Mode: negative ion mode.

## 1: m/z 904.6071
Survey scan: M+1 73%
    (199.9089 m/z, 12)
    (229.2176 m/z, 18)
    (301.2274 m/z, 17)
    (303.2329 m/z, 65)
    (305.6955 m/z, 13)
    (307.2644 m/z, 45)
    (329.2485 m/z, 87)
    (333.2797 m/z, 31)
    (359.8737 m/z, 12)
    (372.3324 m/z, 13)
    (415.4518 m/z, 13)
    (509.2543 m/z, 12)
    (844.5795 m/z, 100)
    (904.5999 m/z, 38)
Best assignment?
Ion formula C51H87NO10P-; adduct and structure open. Class: Glycerophospholipids. Estimated probability 1.00. RT = 9.3 min CE 25.
Annotated peaks: 229.2176 C14H29O2-; 303.2329 C20H31O2-; 307.2644 C20H35O2-; 329.2485 C22H33O2-; 333.2797 C22H37O2-; 509.2543 C26H40NO7P-•; 904.5999 precursor

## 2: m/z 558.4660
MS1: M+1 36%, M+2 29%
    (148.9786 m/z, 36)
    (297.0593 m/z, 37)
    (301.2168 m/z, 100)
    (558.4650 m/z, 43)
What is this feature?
Ion formula C33H65ClNO3-; adduct and structure open. This ion alone may not settle the call. RT = 9.2 min CE 25.

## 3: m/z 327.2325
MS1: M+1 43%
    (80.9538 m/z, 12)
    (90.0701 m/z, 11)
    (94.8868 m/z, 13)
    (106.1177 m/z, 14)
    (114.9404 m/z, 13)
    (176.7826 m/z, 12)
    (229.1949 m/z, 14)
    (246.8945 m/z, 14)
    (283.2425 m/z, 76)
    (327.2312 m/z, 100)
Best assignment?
Ion formula C22H31O2-; adduct and structure open. A better scan would help confirm this. RT = 9.0 min CE 25.

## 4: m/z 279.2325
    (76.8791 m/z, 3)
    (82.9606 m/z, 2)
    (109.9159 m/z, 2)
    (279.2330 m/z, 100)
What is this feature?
Ion formula C18H31O2-; adduct and structure open. May be an in-source fragment. RT = 8.6 min CE 25.

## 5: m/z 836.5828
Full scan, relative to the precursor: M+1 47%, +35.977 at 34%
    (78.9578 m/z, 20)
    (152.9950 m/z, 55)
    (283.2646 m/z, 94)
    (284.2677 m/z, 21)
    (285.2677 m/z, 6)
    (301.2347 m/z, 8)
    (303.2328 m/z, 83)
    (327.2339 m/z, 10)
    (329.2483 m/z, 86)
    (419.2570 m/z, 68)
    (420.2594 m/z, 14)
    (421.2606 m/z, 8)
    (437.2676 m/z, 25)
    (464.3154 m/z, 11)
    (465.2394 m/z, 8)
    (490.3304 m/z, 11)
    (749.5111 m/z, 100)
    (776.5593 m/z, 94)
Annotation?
Ion formula probably C47H83NO9P-. Estimated probability 0.74. RT = 9.3 min CE 25.
Annotated peaks: 152.9950 C3H6O5P-; 283.2646 C18H35O2-; 303.2328 C20H31O2-; 329.2483 C22H33O2-; 419.2570 C21H40O6P-; 437.2676 C21H42O7P-; 464.3154 C23H47NO6P-; 465.2394 C25H38O6P-; 490.3304 C25H49NO6P-; 749.5111 C43H74O8P- (loss of C4H9NO); 776.5593 C45H79NO7P- (loss of C2H4O2)

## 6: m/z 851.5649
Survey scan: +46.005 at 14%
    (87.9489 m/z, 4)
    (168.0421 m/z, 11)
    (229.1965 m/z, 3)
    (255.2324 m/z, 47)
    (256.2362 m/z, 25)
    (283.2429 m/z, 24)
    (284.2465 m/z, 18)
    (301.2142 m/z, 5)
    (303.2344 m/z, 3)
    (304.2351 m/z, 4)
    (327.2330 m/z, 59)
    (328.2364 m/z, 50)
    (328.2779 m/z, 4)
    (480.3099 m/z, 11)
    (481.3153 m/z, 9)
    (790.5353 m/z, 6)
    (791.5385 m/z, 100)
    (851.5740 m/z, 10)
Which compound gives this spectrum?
Ion formula C47H81NO10P-; adduct and structure open. What was isolated is the M+1 isotope of that ion. RT = 9.2 min CE 25.

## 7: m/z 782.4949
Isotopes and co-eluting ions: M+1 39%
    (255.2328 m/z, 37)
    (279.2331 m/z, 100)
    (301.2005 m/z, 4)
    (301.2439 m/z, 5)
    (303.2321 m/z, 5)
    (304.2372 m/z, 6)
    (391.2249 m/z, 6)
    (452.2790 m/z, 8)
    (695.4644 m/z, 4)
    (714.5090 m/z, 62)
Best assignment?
A weak lead: PE 34:2, C39H74NO8P, [M-H+HCOONa]-. This ion alone may not settle the call. Estimated probability 0.61. RT = 9.3 min CE 25.
Annotated peaks: 255.2328 C16H31O2-; 279.2331 C18H31O2-; 303.2321 C20H31O2-; 452.2790 C21H43NO7P-; 714.5090 C39H73NO8P- (loss of CHNaO2)

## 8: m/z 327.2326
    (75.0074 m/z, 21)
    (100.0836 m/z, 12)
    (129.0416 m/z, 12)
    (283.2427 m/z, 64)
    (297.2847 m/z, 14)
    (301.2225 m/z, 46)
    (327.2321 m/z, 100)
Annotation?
Ion formula probably C22H31O2-. May be an in-source fragment. RT = 8.9 min CE 25.

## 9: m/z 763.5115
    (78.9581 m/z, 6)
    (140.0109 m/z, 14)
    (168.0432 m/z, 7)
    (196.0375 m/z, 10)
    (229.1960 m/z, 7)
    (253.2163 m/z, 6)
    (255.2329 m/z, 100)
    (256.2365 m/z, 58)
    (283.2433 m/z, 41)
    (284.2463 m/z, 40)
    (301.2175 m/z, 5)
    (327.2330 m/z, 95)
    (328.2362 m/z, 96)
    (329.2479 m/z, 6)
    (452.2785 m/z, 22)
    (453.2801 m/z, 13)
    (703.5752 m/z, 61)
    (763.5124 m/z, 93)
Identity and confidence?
Likely the lipid PE 38:6 (C43H74NO8P, [M-H]-). What was isolated is the M+1 isotope of that ion. Estimated probability 0.84. RT = 9.4 min CE 25.

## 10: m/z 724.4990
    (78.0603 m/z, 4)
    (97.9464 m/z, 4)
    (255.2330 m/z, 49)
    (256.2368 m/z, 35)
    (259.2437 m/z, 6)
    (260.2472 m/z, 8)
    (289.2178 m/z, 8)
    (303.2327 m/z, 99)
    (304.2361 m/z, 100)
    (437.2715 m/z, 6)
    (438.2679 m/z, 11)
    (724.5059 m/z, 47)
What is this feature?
Ion formula probably C41H72O8P-. What was isolated is the M+1 isotope of that ion. Estimated probability 0.90. RT = 8.7 min CE 25.

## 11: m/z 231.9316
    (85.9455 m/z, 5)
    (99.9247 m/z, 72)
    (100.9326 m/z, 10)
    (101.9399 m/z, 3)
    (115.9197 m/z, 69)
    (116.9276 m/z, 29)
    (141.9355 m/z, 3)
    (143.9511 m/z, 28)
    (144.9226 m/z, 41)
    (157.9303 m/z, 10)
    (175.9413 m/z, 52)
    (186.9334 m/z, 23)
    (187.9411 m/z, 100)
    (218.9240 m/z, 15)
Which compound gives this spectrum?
Likely inorganic or metal-containing ion. Estimated probability 0.80. RT = 8.6 min CE 25.

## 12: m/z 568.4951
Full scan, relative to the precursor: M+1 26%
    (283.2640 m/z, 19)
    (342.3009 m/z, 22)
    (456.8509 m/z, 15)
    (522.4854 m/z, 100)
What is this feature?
Ion formula probably C34H66NO5-. RT = 9.4 min CE 25.

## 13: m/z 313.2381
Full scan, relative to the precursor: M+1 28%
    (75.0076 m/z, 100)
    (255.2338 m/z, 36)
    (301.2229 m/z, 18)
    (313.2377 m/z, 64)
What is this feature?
Ion formula probably C18H33O4-. RT = 9.5 min CE 25.

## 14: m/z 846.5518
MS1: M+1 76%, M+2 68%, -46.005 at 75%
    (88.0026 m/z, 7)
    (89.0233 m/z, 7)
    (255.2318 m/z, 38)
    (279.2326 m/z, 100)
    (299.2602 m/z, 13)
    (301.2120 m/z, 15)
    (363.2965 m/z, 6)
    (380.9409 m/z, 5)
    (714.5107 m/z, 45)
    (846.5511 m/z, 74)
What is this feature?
Ion formula probably C44H81NO12P-. Class: Glycerophospholipids. Estimated probability 0.90. RT = 9.0 min CE 25.
Annotated peaks: 255.2318 C16H31O2-; 279.2326 C18H31O2-; 846.5511 precursor

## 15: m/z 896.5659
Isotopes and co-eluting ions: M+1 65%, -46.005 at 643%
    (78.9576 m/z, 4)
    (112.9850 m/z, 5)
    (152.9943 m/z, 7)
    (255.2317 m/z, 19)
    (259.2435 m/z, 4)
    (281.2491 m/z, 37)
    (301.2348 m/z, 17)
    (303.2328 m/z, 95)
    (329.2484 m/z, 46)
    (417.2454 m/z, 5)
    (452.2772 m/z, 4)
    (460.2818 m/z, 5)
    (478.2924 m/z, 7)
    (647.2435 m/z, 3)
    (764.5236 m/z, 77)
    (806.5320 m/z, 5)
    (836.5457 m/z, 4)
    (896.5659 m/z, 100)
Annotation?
Ion formula probably C48H83NO12P-. Estimated probability 0.60. RT = 8.8 min CE 25.
Annotated peaks: 281.2491 C18H33O2-; 303.2328 C20H31O2-; 329.2484 C22H33O2-; 460.2818 C23H43NO6P-; 478.2924 C23H45NO7P-; 764.5236 C43H75NO8P-; 806.5320 C45H77NO9P- (loss of C3H6O3); 896.5659 precursor

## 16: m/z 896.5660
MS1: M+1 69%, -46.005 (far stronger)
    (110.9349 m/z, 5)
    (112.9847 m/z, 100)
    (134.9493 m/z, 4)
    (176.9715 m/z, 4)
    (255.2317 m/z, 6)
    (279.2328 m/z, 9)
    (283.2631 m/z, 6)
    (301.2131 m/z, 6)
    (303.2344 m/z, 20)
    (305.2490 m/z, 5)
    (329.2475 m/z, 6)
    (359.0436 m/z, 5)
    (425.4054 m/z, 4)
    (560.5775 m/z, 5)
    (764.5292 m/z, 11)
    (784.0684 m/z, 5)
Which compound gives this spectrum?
Ion formula probably C48H83NO12P-. This ion alone may not settle the call. Some main peaks are unassigned, so the spectrum may be mixed. RT = 9.3 min CE 25.

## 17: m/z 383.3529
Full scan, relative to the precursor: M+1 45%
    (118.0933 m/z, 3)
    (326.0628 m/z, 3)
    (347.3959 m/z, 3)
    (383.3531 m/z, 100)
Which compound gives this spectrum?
Ion formula probably C24H47O3-. A better scan would help confirm this. RT = 8.6 min CE 25.

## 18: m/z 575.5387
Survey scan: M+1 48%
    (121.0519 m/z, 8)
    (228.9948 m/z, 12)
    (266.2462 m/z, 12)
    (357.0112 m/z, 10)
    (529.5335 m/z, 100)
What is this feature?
Mass differences fit CH2O2 to 529.5335. No confident formula. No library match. RT = 9.3 min CE 25.

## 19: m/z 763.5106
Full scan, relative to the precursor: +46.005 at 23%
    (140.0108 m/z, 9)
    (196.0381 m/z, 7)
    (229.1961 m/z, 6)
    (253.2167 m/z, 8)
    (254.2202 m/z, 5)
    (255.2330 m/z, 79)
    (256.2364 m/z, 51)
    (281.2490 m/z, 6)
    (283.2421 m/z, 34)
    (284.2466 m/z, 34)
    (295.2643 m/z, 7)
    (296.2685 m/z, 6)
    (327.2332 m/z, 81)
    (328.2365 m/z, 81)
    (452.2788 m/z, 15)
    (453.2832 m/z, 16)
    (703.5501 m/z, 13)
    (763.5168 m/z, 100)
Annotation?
Ion formula C43H73NO8P-; adduct and structure open. What was isolated is the M+1 isotope of that ion. Estimated probability 0.97. RT = 9.3 min CE 25.

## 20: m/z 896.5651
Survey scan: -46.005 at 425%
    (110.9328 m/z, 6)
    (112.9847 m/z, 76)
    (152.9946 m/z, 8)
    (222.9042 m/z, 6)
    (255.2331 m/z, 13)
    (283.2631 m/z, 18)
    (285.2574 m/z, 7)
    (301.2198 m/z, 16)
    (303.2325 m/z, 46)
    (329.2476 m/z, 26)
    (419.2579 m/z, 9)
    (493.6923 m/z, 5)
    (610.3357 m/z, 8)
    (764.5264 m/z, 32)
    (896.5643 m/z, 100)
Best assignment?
Ion formula C48H83NO12P-; adduct and structure open. This ion alone may not settle the call. RT = 9.2 min CE 25.

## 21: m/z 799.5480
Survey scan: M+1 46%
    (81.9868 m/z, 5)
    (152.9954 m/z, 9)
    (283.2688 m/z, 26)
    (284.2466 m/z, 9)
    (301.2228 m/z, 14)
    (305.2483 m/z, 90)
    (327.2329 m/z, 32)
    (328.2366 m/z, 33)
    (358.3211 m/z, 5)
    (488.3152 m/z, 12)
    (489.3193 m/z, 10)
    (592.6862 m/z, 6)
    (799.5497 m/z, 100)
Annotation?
Likely formula C44H81O10P ([M-H]-, ion C44H80O10P-). A better scan would help confirm this. Estimated probability 0.87. RT = 9.4 min CE 25.
Annotated peaks: 152.9954 C3H6O5P-; 305.2483 C20H33O2-; 327.2329 C22H31O2-; 488.3152 C29H44O6-•; 489.3193 C22H50O9P-; 799.5497 precursor

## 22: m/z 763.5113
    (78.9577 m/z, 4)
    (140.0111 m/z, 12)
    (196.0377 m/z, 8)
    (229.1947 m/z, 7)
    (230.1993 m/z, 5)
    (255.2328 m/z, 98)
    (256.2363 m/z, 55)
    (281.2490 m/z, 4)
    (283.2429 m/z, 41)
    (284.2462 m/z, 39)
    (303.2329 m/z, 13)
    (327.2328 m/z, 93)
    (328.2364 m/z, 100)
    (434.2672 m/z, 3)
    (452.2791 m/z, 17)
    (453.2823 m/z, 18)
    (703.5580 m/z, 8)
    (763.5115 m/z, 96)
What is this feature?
Ion formula C43H73NO8P-; adduct and structure open. What was isolated is the M+1 isotope of that ion. Estimated probability 0.97. RT = 9.2 min CE 25.

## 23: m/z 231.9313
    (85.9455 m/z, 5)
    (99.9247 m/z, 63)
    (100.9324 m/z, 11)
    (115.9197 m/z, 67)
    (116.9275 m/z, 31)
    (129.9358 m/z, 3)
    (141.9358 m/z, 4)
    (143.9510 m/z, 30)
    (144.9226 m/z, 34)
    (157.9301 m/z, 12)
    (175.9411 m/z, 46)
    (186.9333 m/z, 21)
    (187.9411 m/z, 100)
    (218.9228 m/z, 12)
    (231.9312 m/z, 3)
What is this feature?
Likely inorganic or metal-containing ion. Estimated probability 0.80. RT = 9.0 min CE 25.

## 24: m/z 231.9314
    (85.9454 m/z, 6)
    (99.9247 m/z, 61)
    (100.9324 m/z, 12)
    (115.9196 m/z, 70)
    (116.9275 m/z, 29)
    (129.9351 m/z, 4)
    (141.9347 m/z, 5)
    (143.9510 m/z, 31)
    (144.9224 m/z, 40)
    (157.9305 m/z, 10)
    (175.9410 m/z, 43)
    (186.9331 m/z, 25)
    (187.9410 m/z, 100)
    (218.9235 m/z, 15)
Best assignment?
Likely inorganic or metal-containing ion. Estimated probability 0.80. RT = 9.2 min CE 25.

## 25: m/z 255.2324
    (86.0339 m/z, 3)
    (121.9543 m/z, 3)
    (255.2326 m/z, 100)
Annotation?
Ion formula C16H31O2-; adduct and structure open. May be an in-source fragment. RT = 8.6 min CE 25.

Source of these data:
MS platform: Thermo Q Exactive Plus Orbitrap
Sample: method: negative mode, reversed phase C18; run type: pooled QC; chromatography: Reversed phase; ACQUITY UPLC CSH C18 (100 x 2.1mm,1.7um); material: Liver
Project: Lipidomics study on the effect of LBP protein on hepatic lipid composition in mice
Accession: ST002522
